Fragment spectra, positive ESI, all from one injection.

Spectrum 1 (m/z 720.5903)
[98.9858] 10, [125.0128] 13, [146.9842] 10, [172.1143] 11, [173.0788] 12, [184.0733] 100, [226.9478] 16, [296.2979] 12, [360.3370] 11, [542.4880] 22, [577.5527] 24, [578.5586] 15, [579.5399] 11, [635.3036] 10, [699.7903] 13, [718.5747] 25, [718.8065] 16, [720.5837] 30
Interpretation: Best ion formula, uncertain: C40H83NO7P+. Estimated probability 0.57. Retention time: 12.9 min.
Peak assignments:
  m/z 146.9842 C4H4O4P+
  m/z 173.0788 C8H13O4+
  m/z 579.5399 C37H71O4+ (loss of C3H12NO3P)
  m/z 720.5837 C40H83NO7P+ precursor

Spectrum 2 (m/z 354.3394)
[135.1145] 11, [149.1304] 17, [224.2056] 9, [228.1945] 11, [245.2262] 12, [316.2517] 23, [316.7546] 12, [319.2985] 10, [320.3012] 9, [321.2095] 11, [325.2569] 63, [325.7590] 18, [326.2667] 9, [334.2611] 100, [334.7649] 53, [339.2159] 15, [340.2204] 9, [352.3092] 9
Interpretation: Best ion formula, uncertain: C22H44NO2+. A better scan would help confirm this. Some main peaks are unassigned, so the spectrum may be mixed. Retention time: 11.9 min.

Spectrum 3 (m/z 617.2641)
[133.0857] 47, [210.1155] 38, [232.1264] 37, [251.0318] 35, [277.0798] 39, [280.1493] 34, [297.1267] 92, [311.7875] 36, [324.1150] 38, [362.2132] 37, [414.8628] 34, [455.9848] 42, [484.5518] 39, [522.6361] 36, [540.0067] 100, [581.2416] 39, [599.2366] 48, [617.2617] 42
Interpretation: Losses from the precursor: 2 H2O to 581.2416. Retention time: 6.3 min.

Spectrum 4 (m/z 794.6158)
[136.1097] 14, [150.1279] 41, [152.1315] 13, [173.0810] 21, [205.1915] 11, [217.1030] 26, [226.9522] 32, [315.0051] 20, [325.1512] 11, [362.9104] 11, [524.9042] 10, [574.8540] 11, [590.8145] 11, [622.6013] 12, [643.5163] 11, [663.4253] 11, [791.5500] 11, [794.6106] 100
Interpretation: Small ions: 150.1279 C10H16N+. Retention time: 13.9 min.

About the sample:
Species: Streptococcus parasanguinis
MS platform: maXis
Sample: material: biofilm extract
Title: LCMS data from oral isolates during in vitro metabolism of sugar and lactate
